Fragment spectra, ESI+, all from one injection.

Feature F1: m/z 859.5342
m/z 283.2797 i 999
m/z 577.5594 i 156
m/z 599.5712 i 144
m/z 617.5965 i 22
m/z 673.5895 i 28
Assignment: Best ion formula, uncertain: C43H81NaO13P+. This scan alone may not settle the call. Some main peaks are unassigned, so the spectrum may be mixed. Elutes at 1018 s.

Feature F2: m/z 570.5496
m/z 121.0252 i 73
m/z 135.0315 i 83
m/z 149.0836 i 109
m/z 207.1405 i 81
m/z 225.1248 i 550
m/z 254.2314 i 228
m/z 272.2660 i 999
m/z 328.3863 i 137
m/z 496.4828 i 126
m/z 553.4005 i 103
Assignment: Best ion formula, uncertain: C35H72NO4+. This scan alone may not settle the call. Some main peaks are unassigned, so the spectrum may be mixed. Elutes at 988 s.

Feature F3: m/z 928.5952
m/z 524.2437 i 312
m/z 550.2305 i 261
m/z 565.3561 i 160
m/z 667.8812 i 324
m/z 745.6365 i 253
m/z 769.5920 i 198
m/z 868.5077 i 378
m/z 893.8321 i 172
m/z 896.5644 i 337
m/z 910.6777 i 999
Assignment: Best ion formula, uncertain: C49H87NO13P+. Elutes at 1010 s.

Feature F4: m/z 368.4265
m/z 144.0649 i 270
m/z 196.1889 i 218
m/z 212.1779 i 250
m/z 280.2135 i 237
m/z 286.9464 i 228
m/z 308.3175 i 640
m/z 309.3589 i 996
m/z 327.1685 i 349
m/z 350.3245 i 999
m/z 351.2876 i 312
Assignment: Best ion formula, uncertain: C25H54N+. Some main peaks are unassigned, so the spectrum may be mixed. Elutes at 936 s.

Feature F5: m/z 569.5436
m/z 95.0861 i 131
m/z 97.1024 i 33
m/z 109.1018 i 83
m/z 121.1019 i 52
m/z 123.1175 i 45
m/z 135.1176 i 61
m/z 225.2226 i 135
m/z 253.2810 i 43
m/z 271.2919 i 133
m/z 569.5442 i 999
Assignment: Small ions: 135.1176 C10H15+, 123.1175 C9H15+, 121.1019 C9H13+, 109.1018 C8H13+, 95.0861 C7H11+. Elutes at 979 s.

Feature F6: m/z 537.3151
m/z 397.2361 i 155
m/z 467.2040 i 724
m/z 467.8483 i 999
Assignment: Best ion formula, uncertain: C33H46O4P+. This scan alone may not settle the call. Some main peaks are unassigned, so the spectrum may be mixed. Elutes at 970 s.

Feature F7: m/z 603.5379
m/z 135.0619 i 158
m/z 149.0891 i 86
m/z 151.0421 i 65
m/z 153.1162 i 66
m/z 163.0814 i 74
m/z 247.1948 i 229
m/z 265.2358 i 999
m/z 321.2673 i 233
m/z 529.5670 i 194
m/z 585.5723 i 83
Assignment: Ion formula C39H71O4+; adduct and structure open. This scan alone may not settle the call. Some main peaks are unassigned, so the spectrum may be mixed. Elutes at 947 s.

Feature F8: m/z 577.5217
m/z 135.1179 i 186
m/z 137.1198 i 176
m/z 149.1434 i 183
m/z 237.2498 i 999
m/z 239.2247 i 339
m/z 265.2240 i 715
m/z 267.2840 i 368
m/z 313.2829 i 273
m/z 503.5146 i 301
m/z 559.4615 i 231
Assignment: Ion formula C37H69O4+; adduct and structure open. This scan alone may not settle the call. Some main peaks are unassigned, so the spectrum may be mixed. Elutes at 939 s.

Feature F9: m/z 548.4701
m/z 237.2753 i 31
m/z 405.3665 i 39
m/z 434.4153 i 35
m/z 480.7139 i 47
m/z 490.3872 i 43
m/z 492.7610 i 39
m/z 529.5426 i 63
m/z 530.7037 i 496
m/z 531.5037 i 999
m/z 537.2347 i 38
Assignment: Best ion formula, uncertain: C34H62NO4+. This scan alone may not settle the call. Some main peaks are unassigned, so the spectrum may be mixed. Elutes at 934 s.

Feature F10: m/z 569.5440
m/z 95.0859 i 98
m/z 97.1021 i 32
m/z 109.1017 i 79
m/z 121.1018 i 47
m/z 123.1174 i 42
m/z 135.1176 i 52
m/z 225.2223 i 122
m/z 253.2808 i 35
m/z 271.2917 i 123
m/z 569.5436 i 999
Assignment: Small ions: 135.1176 C10H15+, 123.1174 C9H15+, 121.1018 C9H13+, 109.1017 C8H13+, 97.1021 C7H13+, 95.0859 C7H11+. Elutes at 954 s.

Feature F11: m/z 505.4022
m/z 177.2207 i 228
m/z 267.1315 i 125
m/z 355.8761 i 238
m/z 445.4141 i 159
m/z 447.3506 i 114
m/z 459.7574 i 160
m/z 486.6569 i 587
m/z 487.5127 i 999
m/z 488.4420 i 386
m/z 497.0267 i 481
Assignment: Best ion formula, uncertain: C30H53N2O4+. This scan alone may not settle the call. Some main peaks are unassigned, so the spectrum may be mixed. Elutes at 991 s.

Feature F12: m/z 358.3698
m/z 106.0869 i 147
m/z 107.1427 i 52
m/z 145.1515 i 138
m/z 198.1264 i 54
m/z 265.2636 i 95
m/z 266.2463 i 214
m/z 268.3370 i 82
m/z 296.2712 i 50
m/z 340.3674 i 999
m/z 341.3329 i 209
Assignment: Best ion formula, uncertain: C22H48NO2+. This scan alone may not settle the call. Elutes at 983 s.

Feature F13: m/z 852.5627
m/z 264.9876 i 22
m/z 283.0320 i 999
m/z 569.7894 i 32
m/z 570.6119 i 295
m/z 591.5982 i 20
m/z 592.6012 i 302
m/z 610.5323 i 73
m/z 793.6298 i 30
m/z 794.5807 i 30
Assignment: Tentatively the lipid PI 34:2 (C43H79O13P, [M+NH4]+). This scan alone may not settle the call. Elutes at 941 s.

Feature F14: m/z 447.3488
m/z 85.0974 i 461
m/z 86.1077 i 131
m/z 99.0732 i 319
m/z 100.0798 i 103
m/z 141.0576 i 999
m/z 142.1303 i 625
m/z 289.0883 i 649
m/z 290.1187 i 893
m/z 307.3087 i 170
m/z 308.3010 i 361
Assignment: Best ion formula, uncertain: C28H47O4+. This scan alone may not settle the call. Some main peaks are unassigned, so the spectrum may be mixed. Elutes at 941 s.

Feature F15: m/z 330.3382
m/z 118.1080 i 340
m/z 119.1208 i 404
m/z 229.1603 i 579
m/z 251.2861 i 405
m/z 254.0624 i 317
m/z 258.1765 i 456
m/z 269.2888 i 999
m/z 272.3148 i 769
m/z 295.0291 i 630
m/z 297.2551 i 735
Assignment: Best ion formula, uncertain: C20H44NO2+. Some main peaks are unassigned, so the spectrum may be mixed. Elutes at 975 s.

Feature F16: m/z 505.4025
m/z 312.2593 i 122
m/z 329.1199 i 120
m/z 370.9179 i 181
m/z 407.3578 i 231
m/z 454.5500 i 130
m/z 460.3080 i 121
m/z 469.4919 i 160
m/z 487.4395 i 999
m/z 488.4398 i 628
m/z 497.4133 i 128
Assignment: Best ion formula, uncertain: C30H53N2O4+. This scan alone may not settle the call. Some main peaks are unassigned, so the spectrum may be mixed. Elutes at 953 s.

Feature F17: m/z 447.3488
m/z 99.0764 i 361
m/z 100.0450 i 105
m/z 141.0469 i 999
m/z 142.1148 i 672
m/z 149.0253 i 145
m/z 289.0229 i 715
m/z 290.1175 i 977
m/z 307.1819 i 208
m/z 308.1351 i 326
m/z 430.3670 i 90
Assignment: Best ion formula, uncertain: C28H47O4+. This scan alone may not settle the call. Some main peaks are unassigned, so the spectrum may be mixed. Elutes at 961 s.

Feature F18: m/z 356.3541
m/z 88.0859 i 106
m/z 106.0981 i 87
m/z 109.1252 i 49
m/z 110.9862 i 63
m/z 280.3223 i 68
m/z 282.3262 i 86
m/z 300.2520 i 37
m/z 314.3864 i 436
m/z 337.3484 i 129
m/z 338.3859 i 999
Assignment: Best ion formula, uncertain: C22H46NO2+. Some main peaks are unassigned, so the spectrum may be mixed. Elutes at 994 s.

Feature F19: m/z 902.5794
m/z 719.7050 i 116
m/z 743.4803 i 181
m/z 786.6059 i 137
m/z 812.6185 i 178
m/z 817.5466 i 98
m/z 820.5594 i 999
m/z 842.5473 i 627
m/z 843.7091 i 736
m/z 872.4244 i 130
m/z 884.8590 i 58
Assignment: Best ion formula, uncertain: C47H85NO13P+. This scan alone may not settle the call. Elutes at 961 s.

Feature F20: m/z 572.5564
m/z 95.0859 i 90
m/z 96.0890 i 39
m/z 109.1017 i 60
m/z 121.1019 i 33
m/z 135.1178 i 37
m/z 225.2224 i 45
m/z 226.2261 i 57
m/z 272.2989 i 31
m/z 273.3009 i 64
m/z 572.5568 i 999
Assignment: Small ions: 135.1178 C10H15+, 121.1019 C9H13+, 109.1017 C8H13+, 95.0859 C7H11+. Elutes at 949 s.

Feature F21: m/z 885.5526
m/z 283.0694 i 45
m/z 624.7667 i 107
m/z 625.5728 i 999
m/z 630.3483 i 70
m/z 731.5700 i 56 label C41H79O10+
m/z 741.4872 i 195 label C44H70O7P+
m/z 800.6019 i 107
m/z 827.5726 i 48
m/z 854.4810 i 216
m/z 867.6218 i 64
Assignment: Tentatively the lipid PI 38:5 (C47H81O13P, [M+H]+). This scan alone may not settle the call. Elutes at 929 s.

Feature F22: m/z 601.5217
m/z 93.0702 i 367 label C7H9+
m/z 95.0859 i 501 label C7H11+
m/z 107.0860 i 245 label C8H11+
m/z 109.1018 i 305 label C8H13+
m/z 121.1018 i 299 label C9H13+
m/z 123.1172 i 159 label C9H15+
m/z 135.1173 i 191 label C10H15+
m/z 205.1964 i 167 label C15H25+
m/z 313.2751 i 999 label C19H37O3+
m/z 601.5215 i 647 label C39H69O4+ precursor
Assignment: Best ion formula, uncertain: C39H69O4+. Elutes at 997 s.

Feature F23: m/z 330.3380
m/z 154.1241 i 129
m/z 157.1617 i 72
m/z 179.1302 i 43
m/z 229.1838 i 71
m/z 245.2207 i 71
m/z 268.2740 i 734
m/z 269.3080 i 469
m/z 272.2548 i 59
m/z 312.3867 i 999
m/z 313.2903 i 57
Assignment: Ion formula C20H44NO2+; adduct and structure open. This scan alone may not settle the call. Elutes at 936 s.

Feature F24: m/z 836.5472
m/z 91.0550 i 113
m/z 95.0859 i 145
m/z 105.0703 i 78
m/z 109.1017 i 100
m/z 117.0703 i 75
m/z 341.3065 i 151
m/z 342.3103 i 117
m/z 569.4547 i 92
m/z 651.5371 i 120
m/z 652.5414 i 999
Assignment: Ion formula C46H79NO10P+; adduct and structure open. Elutes at 1022 s.

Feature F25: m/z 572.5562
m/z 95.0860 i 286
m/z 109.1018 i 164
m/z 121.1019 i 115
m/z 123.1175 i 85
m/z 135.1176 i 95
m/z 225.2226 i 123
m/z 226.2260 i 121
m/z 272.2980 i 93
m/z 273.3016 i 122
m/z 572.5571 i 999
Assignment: Small ions: 135.1176 C10H15+, 123.1175 C9H15+, 121.1019 C9H13+, 109.1018 C8H13+, 95.0860 C7H11+. Elutes at 976 s.

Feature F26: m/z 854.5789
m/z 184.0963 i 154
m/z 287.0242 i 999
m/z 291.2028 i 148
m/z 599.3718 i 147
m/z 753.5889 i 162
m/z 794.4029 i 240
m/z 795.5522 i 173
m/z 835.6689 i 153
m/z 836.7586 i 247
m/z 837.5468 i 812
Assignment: Best ion formula, uncertain: C43H85NO13P+. This scan alone may not settle the call. Elutes at 1007 s.

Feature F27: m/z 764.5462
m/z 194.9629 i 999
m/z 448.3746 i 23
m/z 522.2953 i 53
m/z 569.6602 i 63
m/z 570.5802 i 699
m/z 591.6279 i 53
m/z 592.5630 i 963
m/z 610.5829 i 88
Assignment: Best ion formula, uncertain: C40H79NO10P+. This scan alone may not settle the call. Elutes at 978 s.

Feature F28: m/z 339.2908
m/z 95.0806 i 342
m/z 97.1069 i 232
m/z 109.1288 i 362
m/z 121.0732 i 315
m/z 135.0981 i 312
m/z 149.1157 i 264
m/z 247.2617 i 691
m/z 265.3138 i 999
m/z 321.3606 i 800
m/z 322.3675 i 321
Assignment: Ion formula C21H39O3+; adduct and structure open. This scan alone may not settle the call. Some main peaks are unassigned, so the spectrum may be mixed. Elutes at 944 s.

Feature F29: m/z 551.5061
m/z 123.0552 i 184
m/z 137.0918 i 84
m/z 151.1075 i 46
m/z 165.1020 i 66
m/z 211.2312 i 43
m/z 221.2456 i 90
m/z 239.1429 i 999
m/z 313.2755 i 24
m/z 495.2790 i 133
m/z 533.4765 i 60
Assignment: Ion formula C35H67O4+; adduct and structure open. This scan alone may not settle the call. Elutes at 1001 s.

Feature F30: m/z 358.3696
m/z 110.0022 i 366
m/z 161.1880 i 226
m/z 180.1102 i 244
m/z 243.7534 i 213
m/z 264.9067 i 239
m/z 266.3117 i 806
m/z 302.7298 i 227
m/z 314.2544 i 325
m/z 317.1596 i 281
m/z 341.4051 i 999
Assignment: Best ion formula, uncertain: C22H48NO2+. Elutes at 930 s.

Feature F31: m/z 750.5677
m/z 184.0569 i 230
m/z 478.4099 i 129
m/z 496.4017 i 999 label C29H54NO5+
m/z 691.4927 i 36
m/z 732.4613 i 44
Assignment: Best ion formula, uncertain: C40H81NO9P+. This scan alone may not settle the call. Elutes at 958 s.

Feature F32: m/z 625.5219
m/z 91.0546 i 381 label C7H7+
m/z 93.0704 i 295 label C7H9+
m/z 95.0860 i 561 label C7H11+
m/z 105.0703 i 225 label C8H9+
m/z 109.1017 i 316 label C8H13+
m/z 117.0705 i 216 label C9H9+
m/z 119.0862 i 287 label C9H11+
m/z 131.0862 i 319 label C10H11+
m/z 341.3067 i 999 label C21H41O3+
m/z 625.5216 i 603 label C41H69O4+ precursor
Assignment: Best ion formula, uncertain: C41H69O4+. Elutes at 956 s.

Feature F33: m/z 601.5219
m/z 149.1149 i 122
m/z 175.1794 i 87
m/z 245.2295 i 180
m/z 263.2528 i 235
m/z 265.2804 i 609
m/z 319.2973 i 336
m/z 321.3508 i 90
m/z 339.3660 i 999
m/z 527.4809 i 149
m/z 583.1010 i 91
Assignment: Best ion formula, uncertain: C39H69O4+. Some main peaks are unassigned, so the spectrum may be mixed. Elutes at 944 s.

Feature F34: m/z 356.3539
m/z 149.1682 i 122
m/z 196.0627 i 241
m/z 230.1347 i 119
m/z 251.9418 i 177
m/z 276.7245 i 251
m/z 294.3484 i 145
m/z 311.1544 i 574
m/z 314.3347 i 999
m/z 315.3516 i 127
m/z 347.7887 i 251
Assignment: Ion formula C22H46NO2+; adduct and structure open. Some main peaks are unassigned, so the spectrum may be mixed. Elutes at 948 s.

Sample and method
Source: Homo sapiens
Mass spectrometer: LTQ Orbitrap Velos
Time: 48 h
Strain: HEK293T
Treatment: viral protein NSP7 plasmid
Material: cells
Dataset: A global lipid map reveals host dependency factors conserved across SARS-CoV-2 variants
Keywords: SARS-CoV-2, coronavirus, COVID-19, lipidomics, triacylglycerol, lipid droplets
